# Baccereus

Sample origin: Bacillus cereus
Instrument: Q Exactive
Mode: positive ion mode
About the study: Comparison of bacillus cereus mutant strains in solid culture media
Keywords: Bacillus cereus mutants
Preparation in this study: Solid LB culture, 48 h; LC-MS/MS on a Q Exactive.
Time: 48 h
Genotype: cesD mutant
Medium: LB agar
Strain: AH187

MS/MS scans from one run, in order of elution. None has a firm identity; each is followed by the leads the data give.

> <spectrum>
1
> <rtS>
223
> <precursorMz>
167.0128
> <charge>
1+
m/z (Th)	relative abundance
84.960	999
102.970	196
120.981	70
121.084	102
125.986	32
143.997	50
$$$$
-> Likely inorganic or metal-containing ion.

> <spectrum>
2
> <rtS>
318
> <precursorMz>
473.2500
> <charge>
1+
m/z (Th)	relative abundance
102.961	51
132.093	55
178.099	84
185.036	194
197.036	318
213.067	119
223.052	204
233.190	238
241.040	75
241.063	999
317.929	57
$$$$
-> Candidate ion formulas, none certain: C20H42O10P+ (90% of fragment height); C25H38NaO7+ (84% of fragment height). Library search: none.

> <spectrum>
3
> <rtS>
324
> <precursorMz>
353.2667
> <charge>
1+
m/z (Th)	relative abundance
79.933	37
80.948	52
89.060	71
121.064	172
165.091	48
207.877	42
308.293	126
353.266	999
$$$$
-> Low-mass fragments fit 121.064 C8H9O+, 89.060 C4H9O2+. Often a marker: 89.060 (polyethylene glycol unit); isomers are possible. Formula: undetermined. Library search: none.

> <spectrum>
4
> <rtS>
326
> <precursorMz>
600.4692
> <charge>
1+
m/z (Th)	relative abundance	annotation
85.101	144	C6H13+
89.060	999	C4H9O2+
111.117	39
117.091	55	C6H13O2+
133.086	621	C6H13O3+
177.112	193	C8H17O4+
239.153	32
257.247	31
283.262	40
$$$$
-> Likely Polidocanol, CCCCCCCCCCCCOCCOCCOCCOCCOCCOCCOCCOCCOCCO or a close isomer (C30H62O10, [M+NH4]+).
Ranked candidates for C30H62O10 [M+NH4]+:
- Polidocanol, CCCCCCCCCCCCOCCOCCOCCOCCOCCOCCOCCOCCOCCO (0.84)
- not listed (0.16)

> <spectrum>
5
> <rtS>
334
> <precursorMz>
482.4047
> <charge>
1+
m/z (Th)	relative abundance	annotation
85.101	41	C6H13+
89.060	999
133.086	712
177.112	227
195.123	32
239.149	40	C10H23O6+
283.175	543	C12H27O7+
$$$$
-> Likely formula C25H52O7 ([M+NH4]+, ion C25H56NO7+). Class: Organooxygen compounds.
Ranked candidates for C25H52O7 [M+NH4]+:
- CCCCCCCCCCCCCOCCOCCOCCOCCOCCOCCO (0.27)
- CCCCCCCCCCCC(C)OCCOCCOCCOCCOCCOCCO (in silico) (0.08)
- not listed (0.65)

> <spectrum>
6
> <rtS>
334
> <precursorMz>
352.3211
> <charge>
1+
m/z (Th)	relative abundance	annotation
79.054	64	C6H7+
81.070	768	C6H9+
83.086	218	C6H11+
93.070	128	C7H9+
95.085	799	C7H11+
97.101	145	C7H13+
107.085	102	C8H11+
109.101	434	C8H13+
111.117	58	C8H15+
119.085	49	C9H11+
121.101	171	C9H13+
123.117	263	C9H15+
133.101	50	C10H13+
135.117	116	C10H15+
137.132	146	C10H17+
141.127	74	C9H17O+
145.101	46	C11H13+
147.116	47	C11H15+
149.132	91	C11H17+
151.148	56	C11H19+
161.132	77	C12H17+
173.132	75	C13H17+
187.148	55	C14H19+
299.274	52	C22H35+ loss of 2 H2O + NH3
307.300	60	C21H39O+ loss of CH3NO
317.284	180	C22H37O+ loss of H2O + NH3
335.294	999	C22H39O2+ loss of NH3
352.320	220	C22H42NO2+ (precursor)
$$$$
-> Tentatively the lipid FA 22:3 (C22H38O2, [M+NH4]+).

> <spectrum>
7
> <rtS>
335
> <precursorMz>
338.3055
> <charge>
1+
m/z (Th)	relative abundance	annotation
97.101	33
278.284	999	C19H36N+ loss of C2H4O2
279.267	157	C19H35O+ loss of C2H5NO
296.330	37
320.295	109	C21H38NO+ loss of H2O
338.304	82	C21H40NO2+ (precursor)
$$$$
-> Probably Cer 21:1;O2, C21H41NO3, as [M+H-H2O]+.

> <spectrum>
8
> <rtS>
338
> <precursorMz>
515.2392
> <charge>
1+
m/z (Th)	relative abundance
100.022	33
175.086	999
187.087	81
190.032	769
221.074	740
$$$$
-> Candidate ion formulas, none certain: C28H39N2O3S2+ (100% of fragment height). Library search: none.

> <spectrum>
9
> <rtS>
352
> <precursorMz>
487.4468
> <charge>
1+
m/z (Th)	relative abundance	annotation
92.071	100	C3H10NO2+
228.196	90	C13H26NO2+
256.227	283	C15H30NO2+
270.242	999	C16H32NO2+
274.237	36
288.253	147	C16H34NO3+
375.172	35
424.379	43	C26H50NO3+ loss of C2H9NO
442.389	35
$$$$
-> Ion formula probably C28H59N2O4+.

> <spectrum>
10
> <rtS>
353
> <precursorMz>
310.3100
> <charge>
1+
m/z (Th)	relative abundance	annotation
75.996	48
81.070	236	C6H9+
83.086	394	C6H11+
86.060	47	C4H8NO+
93.070	72	C7H9+
95.086	252	C7H11+
97.065	63	C6H9O+
97.101	477	C7H13+
100.076	85	C5H10NO+
107.085	70	C8H11+
109.101	229	C8H13+
111.081	179	C7H11O+
111.117	210	C8H15+
114.091	184	C6H12NO+
121.101	170	C9H13+
125.096	95	C8H13O+
128.107	63	C7H14NO+
135.117	267	C10H15+
139.112	56	C9H15O+
149.133	82	C11H17+
151.059	58
163.148	72	C12H19+
177.164	45
253.807	53
264.855	44
275.271	334
293.284	284	C20H37O+ loss of NH3
310.310	999	C20H40NO+ (precursor)
$$$$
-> Likely formula C20H39NO ([M+H]+, ion C20H40NO+).

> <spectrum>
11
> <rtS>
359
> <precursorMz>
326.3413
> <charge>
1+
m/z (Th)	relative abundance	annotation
218.200	38
233.901	55
256.264	317	C16H34NO+ loss of C5H10
261.895	90
326.342	999	C21H44NO+ (precursor)
$$$$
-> Likely formula C21H43NO ([M+H]+, ion C21H44NO+).

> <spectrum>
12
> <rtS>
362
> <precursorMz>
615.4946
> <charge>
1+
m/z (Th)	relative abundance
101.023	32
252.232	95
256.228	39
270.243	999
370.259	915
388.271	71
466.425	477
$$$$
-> Candidate ion formulas, none certain: C34H67N2O7+ (96% of fragment height). Under C34H67N2O7+: main product ions: 466.425 C29H56NO3+, 388.271 C20H38NO6+, 370.259 C20H36NO5+, 270.243 C16H32NO2+, 252.232 C16H30NO+. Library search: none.

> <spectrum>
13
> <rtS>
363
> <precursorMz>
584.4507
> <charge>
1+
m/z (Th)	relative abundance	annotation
101.024	36
242.211	88	C14H28NO2+
252.233	72	C16H30NO+
256.227	92	C15H30NO2+
270.242	999	C16H32NO2+
342.227	76	C18H32NO5+
370.215	33
370.259	589	C20H36NO5+
466.425	373	C29H56NO3+
$$$$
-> Ion formula probably C33H62NO7+.
Ranked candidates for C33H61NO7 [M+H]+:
- CCCCCCCCCCCCOC(=O)CCC(NC(=O)CCC(=O)O)C(=O)OCCCCCCCCCCCC (0.14)
- not listed (0.86)

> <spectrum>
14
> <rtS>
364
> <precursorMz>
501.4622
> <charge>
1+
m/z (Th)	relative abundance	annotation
92.071	98	C3H10NO2+
256.227	999	C15H30NO2+
270.242	298	C16H32NO2+
274.237	134	C15H32NO3+
288.252	41	C16H34NO3+
452.409	45	C28H54NO3+ loss of CH7NO
$$$$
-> Ion formula probably C29H61N2O4+.

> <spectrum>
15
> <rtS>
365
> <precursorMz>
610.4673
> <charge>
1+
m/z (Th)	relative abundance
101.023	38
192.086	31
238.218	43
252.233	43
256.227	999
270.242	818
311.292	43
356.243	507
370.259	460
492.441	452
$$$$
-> Candidate ion formulas, none certain: C35H64NO7+ (86% of fragment height). Under C35H64NO7+: peaks explained: 492.441 C31H58NO3+, 370.259 C20H36NO5+, 356.243 C19H34NO5+, 270.242 C16H32NO2+, 256.227 C15H30NO2+, 252.233 C16H30NO+. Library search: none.

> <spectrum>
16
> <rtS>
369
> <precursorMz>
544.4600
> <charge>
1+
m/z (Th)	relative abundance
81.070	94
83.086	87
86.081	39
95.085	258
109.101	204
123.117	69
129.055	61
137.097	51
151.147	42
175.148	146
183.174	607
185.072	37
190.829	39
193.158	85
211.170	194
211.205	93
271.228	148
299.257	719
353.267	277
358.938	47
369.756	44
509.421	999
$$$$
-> Low-mass fragments fit 129.055 C6H9O3+, 123.117 C9H15+, 109.101 C8H13+, 95.085 C7H11+, 83.086 C6H11+, 81.070 C6H9+. Formula: undetermined. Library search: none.

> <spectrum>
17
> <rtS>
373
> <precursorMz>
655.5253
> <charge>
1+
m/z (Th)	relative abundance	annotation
252.231	100	C16H30NO+
270.242	999	C16H32NO2+
370.259	758	C20H36NO5+
506.455	290	C32H60NO3+
$$$$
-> Ion formula probably C37H71N2O7+.

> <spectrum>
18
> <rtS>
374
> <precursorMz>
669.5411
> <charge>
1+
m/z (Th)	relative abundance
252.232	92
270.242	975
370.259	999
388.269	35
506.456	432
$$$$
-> Candidate ion formulas, none certain: C38H73N2O7+ (92% of fragment height). Under C38H73N2O7+: main product ions: 506.456 C32H60NO3+, 370.259 C20H36NO5+, 270.242 C16H32NO2+, 252.232 C16H30NO+. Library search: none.

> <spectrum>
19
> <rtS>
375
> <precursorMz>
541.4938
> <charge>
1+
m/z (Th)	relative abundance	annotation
92.071	121	C3H10NO2+
256.227	922	C15H30NO2+
270.242	999	C16H32NO2+
274.237	126	C15H32NO3+
288.253	147	C16H34NO3+
492.438	44
510.451	40	C31H60NO4+ loss of CH5N
$$$$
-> Ion formula probably C32H65N2O4+.
